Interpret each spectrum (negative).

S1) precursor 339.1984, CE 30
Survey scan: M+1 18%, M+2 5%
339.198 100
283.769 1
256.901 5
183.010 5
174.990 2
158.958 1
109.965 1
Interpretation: Ion formula probably C19H31O3S-. This scan alone may not settle the call. Observed at 1.0 min.

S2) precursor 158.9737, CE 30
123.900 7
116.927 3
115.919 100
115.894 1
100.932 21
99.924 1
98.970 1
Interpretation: Reads as inorganic or metal-containing ion. Observed at 1.0 min.

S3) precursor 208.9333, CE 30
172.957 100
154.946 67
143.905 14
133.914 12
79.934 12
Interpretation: Reads as inorganic or metal-containing ion. Observed at 1.0 min.

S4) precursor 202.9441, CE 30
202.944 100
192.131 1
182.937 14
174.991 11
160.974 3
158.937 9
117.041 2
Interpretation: Reads as inorganic or metal-containing ion. Observed at 1.0 min.

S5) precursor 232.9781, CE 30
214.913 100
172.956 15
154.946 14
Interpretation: Reads as inorganic or metal-containing ion. The spectrum may be mixed. Observed at 1.0 min.

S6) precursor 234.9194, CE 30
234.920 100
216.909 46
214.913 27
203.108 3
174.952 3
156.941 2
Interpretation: Neutral losses: H2O to 216.909, HF to 214.913. Observed at 1.0 min.

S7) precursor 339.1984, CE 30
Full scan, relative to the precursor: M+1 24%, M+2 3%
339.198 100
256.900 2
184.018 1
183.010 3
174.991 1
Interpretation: Ion formula probably C19H31O3S-. This scan alone may not settle the call. Observed at 1.0 min.
Peak formulas, by exact mass: 183.010 = C8H7O3S-; 184.018 = C8H8O3S-•; 339.198 = C19H31O3S- (precursor)

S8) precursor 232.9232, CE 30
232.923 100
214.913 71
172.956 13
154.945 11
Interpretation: Reads as inorganic or metal-containing ion. Observed at 1.0 min.

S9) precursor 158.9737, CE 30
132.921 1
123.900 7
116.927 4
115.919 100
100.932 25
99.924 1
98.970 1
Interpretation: Reads as inorganic or metal-containing ion. Observed at 1.0 min.

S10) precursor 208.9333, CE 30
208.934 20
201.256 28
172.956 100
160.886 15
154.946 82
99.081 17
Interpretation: Reads as inorganic or metal-containing ion. Observed at 1.0 min.

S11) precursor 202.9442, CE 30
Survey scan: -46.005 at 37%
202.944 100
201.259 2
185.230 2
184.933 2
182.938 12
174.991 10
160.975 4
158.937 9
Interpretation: Reads as inorganic or metal-containing ion. Observed at 1.1 min.

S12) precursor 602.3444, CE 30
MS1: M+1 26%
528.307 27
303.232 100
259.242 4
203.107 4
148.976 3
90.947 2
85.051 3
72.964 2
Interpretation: Likely the lipid LPC 20:4 (C28H50NO7P, [M+CH3COO]-). Observed at 1.1 min.
Peak formulas, by exact mass: 203.107 = C13H15O2-; 303.232 = C20H31O2-; 528.307 = C27H47NO7P- (loss of C3H6O2)

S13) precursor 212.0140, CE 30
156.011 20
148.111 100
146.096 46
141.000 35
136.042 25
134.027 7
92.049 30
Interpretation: Not annotated. The spectrum may be mixed. Observed at 1.1 min.

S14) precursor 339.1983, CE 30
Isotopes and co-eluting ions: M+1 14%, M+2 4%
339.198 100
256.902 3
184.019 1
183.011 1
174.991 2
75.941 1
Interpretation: Ion formula probably C19H31O3S-. This scan alone may not settle the call. Observed at 1.1 min.

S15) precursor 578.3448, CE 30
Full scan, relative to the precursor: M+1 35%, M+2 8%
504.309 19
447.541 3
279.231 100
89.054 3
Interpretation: Tentatively the lipid LPC 18:2 (C26H50NO7P, [M+CH3COO]-). This scan alone may not settle the call. Observed at 1.1 min.
Peak formulas, by exact mass: 279.231 = C18H31O2-; 504.309 = C25H47NO7P- (loss of C3H6O2)

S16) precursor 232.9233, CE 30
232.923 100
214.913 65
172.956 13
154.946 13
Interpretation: Reads as inorganic or metal-containing ion. Observed at 1.1 min.

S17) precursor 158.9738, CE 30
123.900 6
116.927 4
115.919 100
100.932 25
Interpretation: Reads as inorganic or metal-containing ion. Observed at 1.1 min.

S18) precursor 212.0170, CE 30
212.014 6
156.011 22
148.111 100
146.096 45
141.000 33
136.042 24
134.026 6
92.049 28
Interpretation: No annotation. The spectrum may be mixed. Observed at 1.1 min.

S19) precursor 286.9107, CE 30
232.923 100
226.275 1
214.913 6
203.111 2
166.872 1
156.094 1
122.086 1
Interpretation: Reads as inorganic or metal-containing ion. Observed at 1.1 min.

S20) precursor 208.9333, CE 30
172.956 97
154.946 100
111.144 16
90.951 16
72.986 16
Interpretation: Ion formula probably C7H4Cl3O-. Observed at 1.1 min.
Peak formulas, by exact mass: 172.956 = C7H3Cl2O- (loss of HCl)

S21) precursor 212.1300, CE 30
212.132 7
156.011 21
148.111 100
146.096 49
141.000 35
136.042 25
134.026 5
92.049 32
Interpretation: Unknown. The spectrum may be mixed. Observed at 1.1 min.

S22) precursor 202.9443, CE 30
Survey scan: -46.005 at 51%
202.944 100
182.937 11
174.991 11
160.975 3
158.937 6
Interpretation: Reads as inorganic or metal-containing ion. Observed at 1.1 min.

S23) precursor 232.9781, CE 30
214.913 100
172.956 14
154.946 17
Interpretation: Reads as inorganic or metal-containing ion. The spectrum may be mixed. Observed at 1.1 min.

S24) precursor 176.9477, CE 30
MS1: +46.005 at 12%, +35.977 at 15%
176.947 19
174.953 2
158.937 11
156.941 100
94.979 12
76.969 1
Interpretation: Neutral losses: H2O to 158.937, HF to 156.941. Observed at 1.1 min.

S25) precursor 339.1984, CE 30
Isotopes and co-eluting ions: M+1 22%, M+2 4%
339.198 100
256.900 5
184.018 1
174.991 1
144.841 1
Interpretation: Ion formula probably C19H31O3S-. This scan alone may not settle the call. Observed at 1.1 min.

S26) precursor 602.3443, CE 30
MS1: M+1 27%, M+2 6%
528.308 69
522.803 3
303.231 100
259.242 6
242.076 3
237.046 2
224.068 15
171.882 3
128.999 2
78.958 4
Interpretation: Ion formula probably C30H53NO9P-. Observed at 1.1 min.
Peak formulas, by exact mass: 78.958 = O3P-; 224.068 = C7H15NO5P-; 259.242 = C19H31-; 303.231 = C20H31O2-; 528.308 = C27H47NO7P- (loss of C3H6O2)

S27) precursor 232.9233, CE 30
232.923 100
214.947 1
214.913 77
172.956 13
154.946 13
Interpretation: Reads as inorganic or metal-containing ion. Observed at 1.1 min.

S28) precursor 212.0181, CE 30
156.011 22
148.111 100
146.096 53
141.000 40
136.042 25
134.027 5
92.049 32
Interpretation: No confident match or formula. The spectrum may be mixed. Observed at 1.1 min.

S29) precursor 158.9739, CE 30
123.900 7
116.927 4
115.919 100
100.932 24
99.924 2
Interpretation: Reads as inorganic or metal-containing ion. Observed at 1.1 min.

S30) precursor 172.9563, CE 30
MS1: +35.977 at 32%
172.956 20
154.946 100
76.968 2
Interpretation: Ion formula probably C7H3Cl2O-. May be an in-source fragment. Observed at 1.1 min.

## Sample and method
Species: Homo sapiens
MS platform: Thermo Q Exactive Plus Orbitrap
Preparation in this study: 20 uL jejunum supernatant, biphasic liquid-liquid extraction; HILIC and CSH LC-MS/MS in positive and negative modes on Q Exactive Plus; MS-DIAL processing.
Run details: time: time point 9; method: CSH, negative mode; material: jejunum lumen supernatant; factor: Time point 9
Study: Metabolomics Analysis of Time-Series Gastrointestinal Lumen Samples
